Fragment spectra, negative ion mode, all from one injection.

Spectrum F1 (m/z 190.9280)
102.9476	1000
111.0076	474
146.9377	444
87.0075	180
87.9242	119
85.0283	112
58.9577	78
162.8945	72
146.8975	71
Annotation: Reads as inorganic or metal-containing ion. Estimated probability 0.80. Retention 270 s. Collision energy 40.

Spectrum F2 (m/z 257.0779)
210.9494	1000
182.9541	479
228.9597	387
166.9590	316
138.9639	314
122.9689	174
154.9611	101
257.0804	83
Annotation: Reads as inorganic or metal-containing ion. Estimated probability 0.80. The spectrum may be mixed. Retention 268 s. Collision energy 40.

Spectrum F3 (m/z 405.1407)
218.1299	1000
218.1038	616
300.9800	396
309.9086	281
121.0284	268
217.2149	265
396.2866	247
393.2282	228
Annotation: The ion is C17H25O11-. A better scan would help confirm this. Much of the strong signal is not assigned to this ion. Retention 272 s. Collision energy 40.

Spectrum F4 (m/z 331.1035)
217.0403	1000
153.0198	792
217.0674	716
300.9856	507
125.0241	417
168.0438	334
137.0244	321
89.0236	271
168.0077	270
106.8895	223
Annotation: Ion formula probably C14H19O9-. The spectrum may be mixed. Retention 272 s. Collision energy 40.

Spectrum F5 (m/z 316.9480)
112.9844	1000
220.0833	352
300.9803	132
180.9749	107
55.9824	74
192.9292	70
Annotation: Reads as inorganic or metal-containing ion. Estimated probability 0.65. Retention 268 s. Collision energy 40.

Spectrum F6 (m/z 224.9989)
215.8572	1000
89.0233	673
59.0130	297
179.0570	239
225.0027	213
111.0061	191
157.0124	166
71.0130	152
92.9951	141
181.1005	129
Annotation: Not annotated. The spectrum may be mixed. Retention 266 s. Collision energy 40.

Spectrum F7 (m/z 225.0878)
89.0233	1000 C3H5O3- loss of C7H8N2O
59.0130	379 C2H3O2- loss of C8H10N2O2
225.0902	325
181.0993	315
131.0130	287
71.0130	286 C3H3O2- loss of C7H10N2O2
92.9956	279
112.9852	264
157.0124	262
179.0572	251 C9H9NO3-•
Annotation: Likely formula C10H14N2O4 ([M-H]-, ion C10H13N2O4-). A better scan would help confirm this. Estimated probability 0.84. The spectrum may be mixed. Retention 272 s. Collision energy 40.

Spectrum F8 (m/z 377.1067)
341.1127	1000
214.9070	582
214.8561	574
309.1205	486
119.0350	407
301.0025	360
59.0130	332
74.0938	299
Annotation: Ion formula probably C13H22NaO11-. This ion alone may not settle the call. Much of the strong signal is not assigned to this ion. The spectrum may be mixed. Retention 269 s. Collision energy 40.

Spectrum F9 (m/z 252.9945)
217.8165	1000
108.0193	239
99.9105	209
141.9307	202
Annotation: Reads as inorganic or metal-containing ion. Estimated probability 0.65. The spectrum may be mixed. Retention 265 s. Collision energy 40.

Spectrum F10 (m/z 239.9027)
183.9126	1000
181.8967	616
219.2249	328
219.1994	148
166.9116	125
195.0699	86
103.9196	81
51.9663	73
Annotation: Reads as inorganic or metal-containing ion. Estimated probability 0.80. Retention 270 s. Collision energy 40.

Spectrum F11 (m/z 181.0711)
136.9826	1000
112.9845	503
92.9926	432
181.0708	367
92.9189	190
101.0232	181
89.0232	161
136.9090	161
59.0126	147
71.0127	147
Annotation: No confident match or formula. The spectrum may be mixed. Retention 270 s. Collision energy 40.

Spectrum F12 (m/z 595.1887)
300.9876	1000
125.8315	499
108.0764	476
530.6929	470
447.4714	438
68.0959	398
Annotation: The ion is C24H35O17-. A better scan would help confirm this. Much of the strong signal is not assigned to this ion. Retention 271 s. Collision energy 40.

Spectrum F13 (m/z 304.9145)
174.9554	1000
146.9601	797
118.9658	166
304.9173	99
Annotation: Reads as inorganic or metal-containing ion. Estimated probability 0.80. Retention 266 s. Collision energy 40.

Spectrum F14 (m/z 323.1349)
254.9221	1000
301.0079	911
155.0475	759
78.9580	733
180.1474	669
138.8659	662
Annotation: Ion formula probably C13H23O9-. A better scan would help confirm this. Much of the strong signal is not assigned to this ion. The spectrum may be mixed. Retention 265 s. Collision energy 40.

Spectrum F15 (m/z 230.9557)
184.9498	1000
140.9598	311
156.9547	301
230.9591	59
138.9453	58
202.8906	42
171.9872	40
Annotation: Reads as inorganic or metal-containing ion. Estimated probability 0.80. Retention 265 s. Collision energy 40.

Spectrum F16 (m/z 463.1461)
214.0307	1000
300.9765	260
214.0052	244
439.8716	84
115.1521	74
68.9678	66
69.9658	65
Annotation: The ion is C19H27O13-. A better scan would help confirm this. Estimated probability 0.98. Retention 266 s. Collision energy 40.

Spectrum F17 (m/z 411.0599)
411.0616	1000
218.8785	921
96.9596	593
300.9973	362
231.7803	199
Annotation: Reads as inorganic or metal-containing ion. Estimated probability 0.65. Retention 266 s. Collision energy 40.

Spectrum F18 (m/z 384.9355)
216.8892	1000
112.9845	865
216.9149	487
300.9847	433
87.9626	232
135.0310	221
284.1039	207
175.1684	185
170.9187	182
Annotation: Reads as inorganic or metal-containing ion. Estimated probability 0.65. Retention 271 s. Collision energy 40.

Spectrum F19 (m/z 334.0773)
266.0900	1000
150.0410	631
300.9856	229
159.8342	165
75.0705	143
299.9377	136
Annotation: Ion formula probably C11H13N5NaO6-. This ion alone may not settle the call. Retention 266 s. Collision energy 40.

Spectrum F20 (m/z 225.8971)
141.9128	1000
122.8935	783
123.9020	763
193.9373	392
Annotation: Reads as inorganic or metal-containing ion. Estimated probability 0.80. Retention 267 s. Collision energy 40.

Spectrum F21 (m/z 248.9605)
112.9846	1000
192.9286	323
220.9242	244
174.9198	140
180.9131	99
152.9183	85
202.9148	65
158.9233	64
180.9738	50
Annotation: Reads as inorganic or metal-containing ion. Estimated probability 0.80. Retention 270 s. Collision energy 40.

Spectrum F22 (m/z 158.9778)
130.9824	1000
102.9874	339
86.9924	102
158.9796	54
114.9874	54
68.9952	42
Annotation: Reads as magnesium adduct ion (MgC3H3O6-). Estimated probability 0.86. Retention 268 s. Collision energy 40.

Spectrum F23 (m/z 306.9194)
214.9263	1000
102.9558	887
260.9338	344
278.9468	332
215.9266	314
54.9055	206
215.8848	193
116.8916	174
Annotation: Reads as inorganic or metal-containing ion. Estimated probability 0.80. The spectrum may be mixed. Retention 267 s. Collision energy 40.

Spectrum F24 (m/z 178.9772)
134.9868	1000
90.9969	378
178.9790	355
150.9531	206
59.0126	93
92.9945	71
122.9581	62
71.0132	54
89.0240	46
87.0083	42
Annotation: Mass differences fit CO2 to 134.9868. Retention 271 s. Collision energy 40.

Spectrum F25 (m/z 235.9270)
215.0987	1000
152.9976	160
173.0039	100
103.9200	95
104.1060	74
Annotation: Reads as inorganic or metal-containing ion. A better scan would help confirm this. Estimated probability 0.75. Retention 267 s. Collision energy 40.

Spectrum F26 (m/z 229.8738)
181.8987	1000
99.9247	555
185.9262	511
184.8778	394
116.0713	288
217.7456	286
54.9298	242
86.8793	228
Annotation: Reads as inorganic or metal-containing ion. Estimated probability 0.80. The spectrum may be mixed. Retention 265 s. Collision energy 40.

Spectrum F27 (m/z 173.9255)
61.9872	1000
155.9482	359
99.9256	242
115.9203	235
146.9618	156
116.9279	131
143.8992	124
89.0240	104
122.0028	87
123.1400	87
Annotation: Reads as inorganic or metal-containing ion. Estimated probability 0.80. The spectrum may be mixed. Retention 268 s. Collision energy 40.

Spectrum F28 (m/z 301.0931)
123.0078	1000
138.0313	888 C7H6O3-•
164.9287	369
139.0400	255 C7H7O3- loss of C6H10O5
136.9326	211
301.0942	123 C13H17O8- precursor
59.9991	98
Annotation: Ion formula probably C13H17O8-. Estimated probability 0.65. Retention 270 s. Collision energy 40.
Chance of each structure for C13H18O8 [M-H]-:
  Tachioside, COc1cc(OC2OC(CO)C(O)C(O)C2O)ccc1O, p=0.12
  Methoxybenzenediol + O-Hex, COc1cc(O)ccc1OC1OC(CO)C(O)C(O)C1O, p=0.05
  none of these, p=0.83

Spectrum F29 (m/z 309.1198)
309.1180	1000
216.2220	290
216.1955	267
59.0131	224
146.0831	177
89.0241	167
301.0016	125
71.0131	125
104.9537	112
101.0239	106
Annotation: Ion formula probably C12H21O9-. Retention 269 s. Collision energy 40.

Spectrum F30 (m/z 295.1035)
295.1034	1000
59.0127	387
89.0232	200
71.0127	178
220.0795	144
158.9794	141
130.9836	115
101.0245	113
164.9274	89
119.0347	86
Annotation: Unknown. Retention 272 s. Collision energy 40.

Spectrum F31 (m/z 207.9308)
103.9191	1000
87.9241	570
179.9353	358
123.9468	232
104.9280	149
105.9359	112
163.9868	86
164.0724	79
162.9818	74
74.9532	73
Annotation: Reads as inorganic or metal-containing ion. Estimated probability 0.80. Retention 268 s. Collision energy 40.

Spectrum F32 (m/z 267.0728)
151.0258	1000 C5H3N4O2- loss of C5H8O3
151.0458	903
150.0406	884 C4H8NO5- loss of C6H3N3
133.0154	331
89.0241	235 C3H5O3- loss of C7H6N4O2
174.8528	230
177.0608	205
198.0041	197
89.8849	167
56.9284	160
Annotation: Ion formula probably C10H11N4O5-. Estimated probability 0.78. The spectrum may be mixed. Retention 271 s. Collision energy 40.

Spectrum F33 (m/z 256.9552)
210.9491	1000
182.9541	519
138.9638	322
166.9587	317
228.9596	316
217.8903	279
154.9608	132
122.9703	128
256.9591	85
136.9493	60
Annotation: Reads as inorganic or metal-containing ion. Estimated probability 0.80. Retention 267 s. Collision energy 40.

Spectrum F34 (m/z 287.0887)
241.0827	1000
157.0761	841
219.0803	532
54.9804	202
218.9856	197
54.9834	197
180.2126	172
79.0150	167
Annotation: Mass differences fit CH2O2 to 241.0827. Retention 266 s. Collision energy 40.

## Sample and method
Species: Triticum aestivum
Instrument: Thermo Q Exactive HF-X Orbitrap
Study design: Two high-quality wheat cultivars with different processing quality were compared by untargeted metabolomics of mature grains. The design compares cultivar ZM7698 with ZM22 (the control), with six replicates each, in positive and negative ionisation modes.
Strain: Zhoumai 22
Material: grain
Extract: 80% methanol
Method: negative polarity, C18
Sample metadata: sample source: wheat grains
Data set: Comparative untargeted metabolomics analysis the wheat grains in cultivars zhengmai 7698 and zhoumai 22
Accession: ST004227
